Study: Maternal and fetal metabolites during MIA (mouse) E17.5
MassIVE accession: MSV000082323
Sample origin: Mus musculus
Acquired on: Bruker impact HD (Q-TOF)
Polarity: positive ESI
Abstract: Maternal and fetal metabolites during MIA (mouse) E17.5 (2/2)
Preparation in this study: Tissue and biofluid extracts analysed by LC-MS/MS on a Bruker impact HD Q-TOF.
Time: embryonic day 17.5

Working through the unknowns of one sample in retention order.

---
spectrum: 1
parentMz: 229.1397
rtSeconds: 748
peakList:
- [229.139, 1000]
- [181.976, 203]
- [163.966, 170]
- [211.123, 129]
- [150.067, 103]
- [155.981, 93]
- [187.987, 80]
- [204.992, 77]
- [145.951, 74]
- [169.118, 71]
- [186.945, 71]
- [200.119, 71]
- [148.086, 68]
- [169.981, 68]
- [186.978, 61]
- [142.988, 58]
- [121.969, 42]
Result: Precursor loses C2H4O2 to 169.118. Small ions: 148.086 C8H10N3+.

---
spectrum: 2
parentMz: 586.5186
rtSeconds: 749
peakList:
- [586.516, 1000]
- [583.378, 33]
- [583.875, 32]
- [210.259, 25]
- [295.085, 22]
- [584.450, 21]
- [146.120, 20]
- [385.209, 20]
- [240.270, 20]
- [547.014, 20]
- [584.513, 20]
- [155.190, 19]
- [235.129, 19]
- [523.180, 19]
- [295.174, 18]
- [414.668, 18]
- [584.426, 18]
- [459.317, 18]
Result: Ion formula C36H69NNaO3+; adduct and structure open. Another ion of the same compound would help confirm this.

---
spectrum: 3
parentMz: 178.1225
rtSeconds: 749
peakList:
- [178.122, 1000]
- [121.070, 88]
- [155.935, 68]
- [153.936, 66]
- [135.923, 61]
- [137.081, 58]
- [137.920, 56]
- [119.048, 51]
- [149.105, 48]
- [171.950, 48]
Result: Tentative composition C11H16NO+.

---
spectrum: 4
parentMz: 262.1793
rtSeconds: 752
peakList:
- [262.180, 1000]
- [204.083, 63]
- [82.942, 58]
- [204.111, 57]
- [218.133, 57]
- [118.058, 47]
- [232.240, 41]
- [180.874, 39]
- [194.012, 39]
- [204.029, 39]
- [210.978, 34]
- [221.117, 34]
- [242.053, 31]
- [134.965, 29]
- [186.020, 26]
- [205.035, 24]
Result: Tentative composition C16H24NO2+. This scan alone may not settle the call.

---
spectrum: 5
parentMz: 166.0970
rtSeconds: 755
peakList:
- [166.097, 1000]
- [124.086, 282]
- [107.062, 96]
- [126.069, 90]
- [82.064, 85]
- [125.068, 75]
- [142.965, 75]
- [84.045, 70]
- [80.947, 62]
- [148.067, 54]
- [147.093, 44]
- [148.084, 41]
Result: Fragments: 124.086 C6H10N3+, 84.045 C4H6NO+, 82.064 C5H8N+. Likely formula C8H11N3O ([M+H]+, ion C8H12N3O+).

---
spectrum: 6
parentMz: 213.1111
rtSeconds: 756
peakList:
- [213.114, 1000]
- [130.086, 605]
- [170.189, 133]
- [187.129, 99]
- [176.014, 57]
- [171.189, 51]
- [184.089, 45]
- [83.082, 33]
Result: No annotation.

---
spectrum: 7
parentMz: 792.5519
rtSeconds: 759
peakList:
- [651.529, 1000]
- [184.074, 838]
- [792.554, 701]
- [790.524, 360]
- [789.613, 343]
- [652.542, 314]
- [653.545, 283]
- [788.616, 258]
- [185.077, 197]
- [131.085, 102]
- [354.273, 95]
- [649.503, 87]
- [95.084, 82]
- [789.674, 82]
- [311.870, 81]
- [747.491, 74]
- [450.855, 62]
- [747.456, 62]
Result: Assigned ions: 747.491 C43H72O8P+, 652.542 C39H75NO4P+, 184.074 C5H15NO4P+, 131.085 C10H11+. Ion formula C45H79NO8P+; adduct and structure open.

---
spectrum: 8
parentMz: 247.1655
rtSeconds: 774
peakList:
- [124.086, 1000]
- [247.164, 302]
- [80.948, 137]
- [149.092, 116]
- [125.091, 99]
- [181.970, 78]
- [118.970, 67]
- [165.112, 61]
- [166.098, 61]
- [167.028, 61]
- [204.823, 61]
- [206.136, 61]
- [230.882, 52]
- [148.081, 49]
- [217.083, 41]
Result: Possibly a dimer of the ion at 124.086. Small ions: 149.092 C5H13N2O3+, 124.086 C6H10N3+.

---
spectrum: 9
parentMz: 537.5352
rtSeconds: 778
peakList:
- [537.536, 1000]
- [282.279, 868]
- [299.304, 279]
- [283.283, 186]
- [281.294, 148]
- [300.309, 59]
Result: [M+H]+ of C34H68N2O2; a weak lead is N-[2-(hexadecanoylamino)ethyl]hexadecanamide, CCCCCCCCCCCCCCCC(=O)NCCNC(=O)CCCCCCCCCCCCCCC or something close to it.
Chance of each structure for C34H68N2O2 [M+H]+: N-[2-(hexadecanoylamino)ethyl]hexadecanamide, CCCCCCCCCCCCCCCC(=O)NCCNC(=O)CCCCCCCCCCCCCCC, p=40%; not listed, p=60%

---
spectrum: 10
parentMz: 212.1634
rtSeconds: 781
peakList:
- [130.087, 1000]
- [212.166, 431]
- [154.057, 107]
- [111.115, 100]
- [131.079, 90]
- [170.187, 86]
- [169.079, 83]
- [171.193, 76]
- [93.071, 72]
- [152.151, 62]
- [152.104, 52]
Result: Ion formula C12H22NO2+; adduct and structure open. This scan alone may not settle the call.

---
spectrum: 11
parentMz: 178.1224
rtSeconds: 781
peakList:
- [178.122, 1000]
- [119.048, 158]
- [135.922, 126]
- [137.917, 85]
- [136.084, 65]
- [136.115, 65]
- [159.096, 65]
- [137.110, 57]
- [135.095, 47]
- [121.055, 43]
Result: Tentative composition C11H16NO+.

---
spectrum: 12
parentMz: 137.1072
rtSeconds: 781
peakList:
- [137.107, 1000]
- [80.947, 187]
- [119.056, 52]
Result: Ion formula C8H13N2+; adduct and structure open. This scan alone may not settle the call.

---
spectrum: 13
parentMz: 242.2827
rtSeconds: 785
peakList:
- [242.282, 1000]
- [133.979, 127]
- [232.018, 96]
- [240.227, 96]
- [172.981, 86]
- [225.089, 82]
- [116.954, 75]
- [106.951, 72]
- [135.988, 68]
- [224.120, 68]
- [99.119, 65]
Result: Tentative composition C16H36N+. This scan alone may not settle the call.

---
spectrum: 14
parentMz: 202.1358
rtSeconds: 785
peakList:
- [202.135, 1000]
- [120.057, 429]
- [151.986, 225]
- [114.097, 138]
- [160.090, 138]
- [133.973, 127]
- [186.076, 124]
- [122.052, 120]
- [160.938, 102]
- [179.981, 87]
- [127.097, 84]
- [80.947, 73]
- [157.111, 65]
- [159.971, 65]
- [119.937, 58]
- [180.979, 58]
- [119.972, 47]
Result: Precursor loses C3H6 to 160.090.

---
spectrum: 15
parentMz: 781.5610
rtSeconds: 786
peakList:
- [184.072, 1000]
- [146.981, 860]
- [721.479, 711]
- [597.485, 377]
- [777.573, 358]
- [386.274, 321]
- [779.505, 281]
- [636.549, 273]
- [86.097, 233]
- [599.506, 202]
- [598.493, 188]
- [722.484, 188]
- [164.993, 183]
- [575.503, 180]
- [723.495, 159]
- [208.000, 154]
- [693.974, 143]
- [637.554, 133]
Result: Small ions: 86.097 C5H12N+.

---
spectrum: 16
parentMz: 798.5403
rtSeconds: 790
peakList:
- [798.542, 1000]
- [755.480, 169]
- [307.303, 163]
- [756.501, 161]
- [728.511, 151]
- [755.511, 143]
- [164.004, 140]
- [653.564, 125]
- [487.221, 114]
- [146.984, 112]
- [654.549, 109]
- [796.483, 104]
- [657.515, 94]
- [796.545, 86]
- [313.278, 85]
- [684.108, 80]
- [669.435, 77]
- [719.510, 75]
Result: Tentative composition C45H78NNaO7P+. Another ion of the same compound would help confirm this.

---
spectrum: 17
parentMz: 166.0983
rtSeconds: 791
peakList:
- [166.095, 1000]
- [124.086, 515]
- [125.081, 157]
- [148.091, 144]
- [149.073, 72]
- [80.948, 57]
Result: Precursor loses C2H2O to 124.086. Small ions: 124.086 C6H10N3+.

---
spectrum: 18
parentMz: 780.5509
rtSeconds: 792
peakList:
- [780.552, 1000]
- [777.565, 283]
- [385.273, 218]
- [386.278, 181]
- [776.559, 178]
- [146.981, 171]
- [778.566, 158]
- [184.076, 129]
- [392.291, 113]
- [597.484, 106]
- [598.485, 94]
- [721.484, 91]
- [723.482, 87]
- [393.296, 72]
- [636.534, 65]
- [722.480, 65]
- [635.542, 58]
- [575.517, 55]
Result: Assigned ions: 393.296 C22H42NaO4+, 386.278 C19H42NNaO3P+, 385.273 C25H37O3+, 146.981 C2H5NaO4P+. Tentative composition C42H80NNaO8P+.

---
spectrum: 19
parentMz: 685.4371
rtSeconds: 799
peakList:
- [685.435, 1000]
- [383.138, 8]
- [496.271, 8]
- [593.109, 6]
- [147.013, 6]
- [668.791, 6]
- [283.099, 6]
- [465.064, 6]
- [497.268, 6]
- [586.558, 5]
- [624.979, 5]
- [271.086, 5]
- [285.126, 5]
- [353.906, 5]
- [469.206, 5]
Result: Tentative composition C42H63NaO4P+. Another ion of the same compound would help confirm this.

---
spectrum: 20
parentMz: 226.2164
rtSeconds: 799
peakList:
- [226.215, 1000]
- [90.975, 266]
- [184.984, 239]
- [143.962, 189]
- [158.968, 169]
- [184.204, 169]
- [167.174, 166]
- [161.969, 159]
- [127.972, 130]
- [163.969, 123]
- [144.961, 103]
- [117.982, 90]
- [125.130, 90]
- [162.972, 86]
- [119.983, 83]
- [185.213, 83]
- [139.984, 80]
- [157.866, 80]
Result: Tentative composition C14H28NO+. The call may need more than this one scan. Much of the strong signal is not assigned to this ion.

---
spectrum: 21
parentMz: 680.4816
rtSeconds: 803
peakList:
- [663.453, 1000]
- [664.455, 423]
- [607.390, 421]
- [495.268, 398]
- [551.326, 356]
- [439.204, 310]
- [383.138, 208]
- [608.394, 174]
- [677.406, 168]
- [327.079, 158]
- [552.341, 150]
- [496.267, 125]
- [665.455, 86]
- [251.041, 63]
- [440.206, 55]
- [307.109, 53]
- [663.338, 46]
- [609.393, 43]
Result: Fragments: 663.453 C42H64O4P+, 607.390 C38H56O4P+, 551.326 C34H48O4P+, 439.204 C26H32O4P+, 383.138 C22H24O4P+, 307.109 C16H20O4P+. Likely Tris(2,4-di-tert-butylphenyl)phosphate, CC(C)(C)c1ccc(OP(=O)(Oc2ccc(C(C)(C)C)cc2C(C)(C)C)Oc2ccc(C(C)(C)C)cc2C(C)(C)C)c(C(C)(C)C)c1 or a close isomer (C42H63O4P, [M+NH4]+).
Chance of each structure for C42H63O4P [M+NH4]+: Tris(2,4-di-tert-butylphenyl)phosphate, CC(C)(C)c1ccc(OP(=O)(Oc2ccc(C(C)(C)C)cc2C(C)(C)C)Oc2ccc(C(C)(C)C)cc2C(C)(C)C)c(C(C)(C)C)c1, p=38%; not listed, p=62%

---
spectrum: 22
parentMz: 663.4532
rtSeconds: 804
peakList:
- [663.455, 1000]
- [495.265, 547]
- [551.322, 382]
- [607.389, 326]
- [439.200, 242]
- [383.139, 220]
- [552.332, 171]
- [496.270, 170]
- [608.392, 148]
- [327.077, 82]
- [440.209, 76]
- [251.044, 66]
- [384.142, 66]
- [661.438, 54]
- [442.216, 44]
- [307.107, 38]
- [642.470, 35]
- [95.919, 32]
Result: Main product ions: 607.389 C38H56O4P+, 495.265 C30H40O4P+. Likely Tris(2,4-di-tert-butylphenyl)phosphate, CC(C)(C)c1ccc(OP(=O)(Oc2ccc(C(C)(C)C)cc2C(C)(C)C)Oc2ccc(C(C)(C)C)cc2C(C)(C)C)c(C(C)(C)C)c1 or a close isomer (C42H63O4P, [M+H]+). Class: Organic phosphoric acids and derivatives.
Chance of each structure for C42H63O4P [M+H]+: Tris(2,4-di-tert-butylphenyl)phosphate, CC(C)(C)c1ccc(OP(=O)(Oc2ccc(C(C)(C)C)cc2C(C)(C)C)Oc2ccc(C(C)(C)C)cc2C(C)(C)C)c(C(C)(C)C)c1, p=40%; not listed, p=60%

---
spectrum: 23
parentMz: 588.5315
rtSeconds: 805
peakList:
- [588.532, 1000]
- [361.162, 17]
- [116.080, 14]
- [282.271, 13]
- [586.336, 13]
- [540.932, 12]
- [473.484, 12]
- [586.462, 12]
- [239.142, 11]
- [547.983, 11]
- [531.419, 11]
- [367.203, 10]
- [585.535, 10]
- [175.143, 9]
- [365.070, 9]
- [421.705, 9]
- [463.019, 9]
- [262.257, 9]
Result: Ion formula C36H71NNaO3+; adduct and structure open. Another ion of the same compound would help confirm this.

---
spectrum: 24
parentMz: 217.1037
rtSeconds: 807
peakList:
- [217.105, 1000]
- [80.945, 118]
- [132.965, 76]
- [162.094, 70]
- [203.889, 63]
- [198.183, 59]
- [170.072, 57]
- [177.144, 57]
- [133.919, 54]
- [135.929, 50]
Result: Likely inorganic or metal-containing ion. This scan alone may not settle the call.

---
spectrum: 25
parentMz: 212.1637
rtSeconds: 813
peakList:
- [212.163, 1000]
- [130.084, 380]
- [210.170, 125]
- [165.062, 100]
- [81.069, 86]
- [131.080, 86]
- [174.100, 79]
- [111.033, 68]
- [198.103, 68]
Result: Ion formula C12H22NO2+; adduct and structure open. This scan alone may not settle the call.
